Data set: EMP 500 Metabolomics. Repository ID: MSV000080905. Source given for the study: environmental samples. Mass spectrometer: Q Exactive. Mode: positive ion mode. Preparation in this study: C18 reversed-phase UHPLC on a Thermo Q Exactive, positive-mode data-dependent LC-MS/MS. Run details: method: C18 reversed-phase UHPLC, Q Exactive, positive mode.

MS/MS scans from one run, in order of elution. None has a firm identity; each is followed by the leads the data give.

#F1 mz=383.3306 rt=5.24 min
69.0702 / 33 <C5H9+>; 95.0855 / 34 <C7H11+>; 97.1012 / 40 <C7H13+>; 157.1011 / 32 <C12H13+>; 173.0962 / 64 <C12H13O+>; 175.1117 / 35 <C12H15O+>; 191.1066 / 100; 211.1481 / 34 <C16H19+>; 365.3205 / 69 <C27H41+>; 383.3313 / 52 <precursor>
Annotation: Composition C27H43O+; not identified further. (p = 0.95)

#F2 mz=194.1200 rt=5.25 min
58.0655 / 16 <C3H8N+>; 87.0440 / 3 <C4H7O2+>; 89.0597 / 16; 107.0492 / 2; 133.0858 / 5; 135.0440 / 54 <C8H7O2+>; 135.1164 / 1; 136.0471 / 2; 152.0812 / 1; 194.1173 / 100 <precursor>
Annotation: Ion C11H16NO2+, likely [M+H]+ of C11H15NO2; structure open. (p = 0.83).
Candidates for C11H15NO2 [M+H]+, with the chance of each: Butyl 4-aminobenzoate, CCCCOC(=O)c1ccc(N)cc1 20%; pentyl pyridine-4-carboxylate, CCCCCOC(=O)c1ccncc1 4%; none of these 76%

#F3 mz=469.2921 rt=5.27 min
343.2244 / 32 <C20H32NaO3+>; 344.2274 / 3; 469.2924 / 100 <precursor>
Annotation: Ion formula probably C27H42NaO5+. (p = 0.52)
